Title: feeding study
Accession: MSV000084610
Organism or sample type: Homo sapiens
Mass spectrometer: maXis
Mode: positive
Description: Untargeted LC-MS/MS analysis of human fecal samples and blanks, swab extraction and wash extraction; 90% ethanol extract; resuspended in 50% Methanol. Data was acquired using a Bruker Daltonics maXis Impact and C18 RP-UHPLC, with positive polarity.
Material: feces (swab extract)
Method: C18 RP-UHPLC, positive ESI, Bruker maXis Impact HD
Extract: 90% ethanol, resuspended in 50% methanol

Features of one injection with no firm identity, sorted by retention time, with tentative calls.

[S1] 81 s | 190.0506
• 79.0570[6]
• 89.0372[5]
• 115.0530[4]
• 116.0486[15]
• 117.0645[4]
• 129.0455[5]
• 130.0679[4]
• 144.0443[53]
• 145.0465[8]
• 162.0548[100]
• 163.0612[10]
[M+H]+ of C10H7NO3, probably Kynurenic acid, O=C(O)c1cc(=O)c2ccccc2[nH]1. Likely class: Quinolines and derivatives. Confidence 0.78.
Peaks:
- 162.0548 = C9H8NO2+ (CO lost)
- 144.0443 = C9H6NO+ (CH2O2 lost)
- 116.0486 = C8H6N+ (C2H2O3 lost)
- 115.0530 = C9H7+ (CHNO3 lost)
- 89.0372 = C7H5+ (C3H3NO3 lost)
Chance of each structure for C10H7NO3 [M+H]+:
- Kynurenic acid, O=C(O)c1cc(=O)c2ccccc2[nH]1 0.78
- 8-hydroxy-2-quinolinecarboxylic acid, O=C(O)c1ccc2cccc(O)c2n1 0.05
- not listed 0.17

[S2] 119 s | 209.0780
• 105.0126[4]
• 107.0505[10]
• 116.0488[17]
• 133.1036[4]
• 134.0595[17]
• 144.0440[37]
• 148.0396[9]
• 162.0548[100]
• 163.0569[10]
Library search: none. No formula scored well.

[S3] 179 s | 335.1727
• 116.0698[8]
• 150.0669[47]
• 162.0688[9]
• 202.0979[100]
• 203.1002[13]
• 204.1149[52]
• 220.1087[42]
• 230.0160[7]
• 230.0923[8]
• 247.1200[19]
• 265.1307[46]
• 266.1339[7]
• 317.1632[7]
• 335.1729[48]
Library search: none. Tentative formulas, best first: C16H23N4O4+, score 0.11. By mass alone: 116.0698 C5H10NO2+.

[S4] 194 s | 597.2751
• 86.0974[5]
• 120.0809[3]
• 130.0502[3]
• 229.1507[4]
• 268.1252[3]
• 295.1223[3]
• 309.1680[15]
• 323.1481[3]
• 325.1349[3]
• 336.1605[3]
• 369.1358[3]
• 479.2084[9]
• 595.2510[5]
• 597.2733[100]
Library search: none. No formula scored well. By mass alone: 120.0809 C8H10N+, 86.0974 C5H12N+. Possible markers: 120.0809 (phenylalanine immonium), 86.0974 (leucine or isoleucine immonium).

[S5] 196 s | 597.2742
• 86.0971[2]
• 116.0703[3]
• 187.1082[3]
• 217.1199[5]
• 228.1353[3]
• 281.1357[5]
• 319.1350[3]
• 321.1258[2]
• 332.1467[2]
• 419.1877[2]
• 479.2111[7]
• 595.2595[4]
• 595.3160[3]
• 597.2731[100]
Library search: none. No formula scored well. By mass alone: 116.0703 C5H10NO2+, 86.0971 C5H12N+. Possible markers: 86.0971 (leucine or isoleucine immonium).

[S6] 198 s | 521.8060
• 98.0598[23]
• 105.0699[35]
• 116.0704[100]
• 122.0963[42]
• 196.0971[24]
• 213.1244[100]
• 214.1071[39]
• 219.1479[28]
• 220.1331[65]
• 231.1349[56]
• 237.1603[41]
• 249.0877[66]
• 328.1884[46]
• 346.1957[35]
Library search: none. No formula scored well. By mass alone: 122.0963 C8H12N+, 116.0704 C5H10NO2+, 105.0699 C8H9+.

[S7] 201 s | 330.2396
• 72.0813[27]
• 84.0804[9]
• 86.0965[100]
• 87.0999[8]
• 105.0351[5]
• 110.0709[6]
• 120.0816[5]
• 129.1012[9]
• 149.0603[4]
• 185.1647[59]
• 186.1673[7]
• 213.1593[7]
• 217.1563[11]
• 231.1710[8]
Ion C16H32N3O4+, likely [M+H]+ of C16H31N3O4; structure open. Confidence 0.96.
Peaks:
- 231.1710 = C11H23N2O3+ (C5H9NO lost)
- 213.1593 = C11H21N2O2+ (C5H11NO2 lost)
- 185.1647 = C10H21N2O+ (C6H11NO3 lost)
- 149.0603 = C9H9O2+ (C7H23N3O2 lost)
- 129.1012 = C6H13N2O+
- 120.0816 = C8H10N+
- 110.0709 = C5H8N3+
- 86.0965 = C5H12N+
- 84.0804 = C5H10N+
- 72.0813 = C4H10N+
Chance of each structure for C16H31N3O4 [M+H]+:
- Leu-Val-Val, CC(C)CC(N)C(=O)NC(C(=O)NC(C(=O)O)C(C)C)C(C)C 0.11
- Ile-Val-Val, CCC(C)C(N)C(=O)NC(C(=O)NC(C(=O)O)C(C)C)C(C)C 0.05
- Val-Ile-Val, CCC(C)C(NC(=O)C(N)C(C)C)C(=O)NC(C(=O)O)C(C)C 0.05
- Val-Leu-Val, CC(C)CC(NC(=O)C(N)C(C)C)C(=O)NC(C(=O)O)C(C)C 0.03
- not listed 0.76

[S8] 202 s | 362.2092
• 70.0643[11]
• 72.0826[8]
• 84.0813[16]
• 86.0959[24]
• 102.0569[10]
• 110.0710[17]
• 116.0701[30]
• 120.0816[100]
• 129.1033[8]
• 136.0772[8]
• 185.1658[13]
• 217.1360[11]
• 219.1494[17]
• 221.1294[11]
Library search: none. No formula scored well. By mass alone: 129.1033 C6H13N2O+, 120.0816 C8H10N+, 116.0701 C5H10NO2+, 86.0959 C5H12N+, 84.0813 C5H10N+, 70.0643 C4H8N+. Possible markers: 120.0816 (phenylalanine immonium), 86.0959 (leucine or isoleucine immonium), 84.0813 (lysine or pipecolate immonium).

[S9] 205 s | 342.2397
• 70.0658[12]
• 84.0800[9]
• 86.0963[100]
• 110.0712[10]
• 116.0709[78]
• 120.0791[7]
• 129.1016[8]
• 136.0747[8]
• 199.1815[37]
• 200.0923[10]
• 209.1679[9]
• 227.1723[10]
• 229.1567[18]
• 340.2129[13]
[M+H]+ of C17H31N3O4; a weak lead is Ile-Ile-Pro, CCC(C)C(N)C(=O)NC(C(=O)N1CCCC1C(=O)O)C(C)CC or something close to it. Likely class: Carboxylic acids and derivatives. Confidence 0.52.
Peaks:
- 200.0923 = C9H14NO4+ (C8H18N2 lost)
- 199.1815 = C11H23N2O+ (C6H9NO3 lost)
- 136.0747 = C8H10NO+
- 129.1016 = C6H13N2O+
- 116.0709 = C5H10NO2+
- 110.0712 = C5H8N3+
- 86.0963 = C5H12N+
- 84.0800 = C5H10N+
- 70.0658 = C4H8N+
Chance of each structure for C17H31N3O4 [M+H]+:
- Ile-Ile-Pro, CCC(C)C(N)C(=O)NC(C(=O)N1CCCC1C(=O)O)C(C)CC 0.23
- Ile-Leu-Pro, CCC(C)C(N)C(=O)NC(CC(C)C)C(=O)N1CCCC1C(=O)O 0.08
- Leu-Ile-Pro, CCC(C)C(NC(=O)C(N)CC(C)C)C(=O)N1CCCC1C(=O)O 0.05
- Leu-Leu-Pro, CC(C)CC(N)C(=O)NC(CC(C)C)C(=O)N1CCCC1C(=O)O 0.05
- not listed 0.59

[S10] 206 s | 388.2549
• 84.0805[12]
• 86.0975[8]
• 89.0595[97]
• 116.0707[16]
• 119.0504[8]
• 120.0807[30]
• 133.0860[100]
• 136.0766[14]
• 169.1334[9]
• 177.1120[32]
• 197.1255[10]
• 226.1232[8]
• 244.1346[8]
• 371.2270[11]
Best ion formula, uncertain: C16H38NO9+. Confidence 0.56.
Peaks:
- 371.2270 = C16H35O9+ (NH3 lost)
- 177.1120 = C8H17O4+
- 133.0860 = C6H13O3+
- 119.0504 = C8H7O+
- 89.0595 = C4H9O2+

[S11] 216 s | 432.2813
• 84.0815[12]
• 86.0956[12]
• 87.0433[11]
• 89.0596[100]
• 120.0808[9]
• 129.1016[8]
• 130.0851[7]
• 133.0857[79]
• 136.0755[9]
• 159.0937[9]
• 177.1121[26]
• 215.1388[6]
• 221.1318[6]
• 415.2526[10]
[M+NH4]+ of C18H38O10, probably Nonaethylene glycol, OCCOCCOCCOCCOCCOCCOCCOCCOCCO. Likely class: Organooxygen compounds. Confidence 0.82.
Peaks:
- 415.2526 = C18H39O10+ (NH3 lost)
- 221.1318 = C17H17+
- 177.1121 = C8H17O4+ (*CCOCCOCCOCCO)
- 133.0857 = C6H13O3+ (*CCOCCOCCO)
- 89.0596 = C4H9O2+ (*CCOCCO)
- 87.0433 = C4H7O2+
Chance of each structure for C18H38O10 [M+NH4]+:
- Nonaethylene glycol, OCCOCCOCCOCCOCCOCCOCCOCCOCCO 0.82
- not listed 0.18

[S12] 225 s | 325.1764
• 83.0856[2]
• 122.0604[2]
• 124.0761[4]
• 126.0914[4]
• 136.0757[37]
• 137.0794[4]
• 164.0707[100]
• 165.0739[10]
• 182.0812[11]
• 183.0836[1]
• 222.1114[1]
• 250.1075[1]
Best ion formula, uncertain: C16H25N2O5+. The call may need more than this one scan. Confidence 0.72.
Peaks:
- 182.0812 = C9H12NO3+ (C7H13NO2 lost)
- 164.0707 = C9H10NO2+ (C7H15NO3 lost)
- 136.0757 = C8H10NO+ (C8H15NO4 lost)
- 124.0761 = C7H10NO+

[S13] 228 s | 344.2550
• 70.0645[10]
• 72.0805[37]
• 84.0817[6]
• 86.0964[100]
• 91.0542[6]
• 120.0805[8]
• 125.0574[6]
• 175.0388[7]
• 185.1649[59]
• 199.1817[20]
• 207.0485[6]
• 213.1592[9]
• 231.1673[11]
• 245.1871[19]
[M+H]+ of C17H33N3O4; a weak lead is Val-Leu-Ile, CCC(C)C(NC(=O)C(CC(C)C)NC(=O)C(N)C(C)C)C(=O)O or something close to it. Likely class: Polypeptides. Confidence 0.51.
Peaks:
- 245.1871 = C12H25N2O3+ (C5H9NO lost)
- 213.1592 = C11H21N2O2+ (C6H13NO2 lost)
- 199.1817 = C11H23N2O+ (C6H11NO3 lost)
- 185.1649 = C10H21N2O+ (C7H13NO3 lost)
- 175.0388 = C10H7O3+ (C7H27N3O lost)
- 120.0805 = C8H10N+
- 91.0542 = C7H7+
- 86.0964 = C5H12N+
- 84.0817 = C5H10N+
- 72.0805 = C4H10N+
- 70.0645 = C4H8N+
Chance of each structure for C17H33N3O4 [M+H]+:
- Val-Ile-Ile, CCC(C)C(NC(=O)C(NC(=O)C(N)C(C)C)C(C)CC)C(=O)O 0.06
- Val-Ile-Leu, CCC(C)C(NC(=O)C(N)C(C)C)C(=O)NC(CC(C)C)C(=O)O 0.04
- Val-Leu-Ile, CCC(C)C(NC(=O)C(CC(C)C)NC(=O)C(N)C(C)C)C(=O)O 0.03
- not listed 0.87

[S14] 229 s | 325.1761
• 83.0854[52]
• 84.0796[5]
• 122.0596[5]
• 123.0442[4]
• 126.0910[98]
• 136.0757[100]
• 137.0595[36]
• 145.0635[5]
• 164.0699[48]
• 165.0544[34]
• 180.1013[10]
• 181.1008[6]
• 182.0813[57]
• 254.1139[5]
Best ion formula, uncertain: C16H25N2O5+. Confidence 0.58.
Peaks:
- 182.0813 = C9H12NO3+ (C7H13NO2 lost)
- 181.1008 = C14H13+ (C2H12N2O5 lost)
- 180.1013 = C10H14NO2+ (C6H11NO3 lost)
- 165.0544 = C9H9O3+ (C7H16N2O2 lost)
- 164.0699 = C9H10NO2+ (C7H15NO3 lost)
- 145.0635 = C10H9O+ (C6H16N2O4 lost)
- 136.0757 = C8H10NO+ (C8H15NO4 lost)
- 126.0910 = C7H12NO+ (C9H13NO4 lost)
- 122.0596 = C7H8NO+
- 84.0796 = C5H10N+
- 83.0854 = C6H11+

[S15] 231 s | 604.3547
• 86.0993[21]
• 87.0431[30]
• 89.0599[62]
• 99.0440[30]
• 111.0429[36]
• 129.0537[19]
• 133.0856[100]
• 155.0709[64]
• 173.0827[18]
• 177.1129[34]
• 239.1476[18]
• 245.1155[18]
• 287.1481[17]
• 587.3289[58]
Ion C26H54NO14+, likely [M+NH4]+ of C26H50O14; structure open. Confidence 0.89.
Peaks:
- 587.3289 = C26H51O14+ (NH3 lost)
- 287.1481 = C14H23O6+
- 245.1155 = C15H17O3+
- 239.1476 = C10H23O6+
- 177.1129 = C8H17O4+
- 155.0709 = C8H11O3+
- 133.0856 = C6H13O3+
- 129.0537 = C6H9O3+
- 111.0429 = C6H7O2+
- 99.0440 = C5H7O2+
- 89.0599 = C4H9O2+
- 87.0431 = C4H7O2+
